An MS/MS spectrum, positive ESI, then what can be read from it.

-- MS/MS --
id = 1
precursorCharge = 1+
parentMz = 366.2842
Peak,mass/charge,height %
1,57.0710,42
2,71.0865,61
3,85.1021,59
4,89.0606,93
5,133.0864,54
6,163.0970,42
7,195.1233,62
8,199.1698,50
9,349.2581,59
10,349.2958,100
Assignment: Fragments with one fitting formula: 133.0864 C6H13O3+, 89.0606 C4H9O2+, 85.1021 C6H13+, 71.0865 C5H11+. Eluted at 83 s.

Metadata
Sample origin: Microbacterium_sp
Mass spectrometer: Q Exactive
Preparation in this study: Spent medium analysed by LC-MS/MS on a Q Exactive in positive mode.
Run details: strain: URHA0036; method: Q Exactive, positive mode, LC-MS/MS; material: spent medium; treatment: bacterial isolate incubation in plant exudates
Dataset: Avena isolates exudates uptake
Tags: Avena, isolates, exudates, uptake
MassIVE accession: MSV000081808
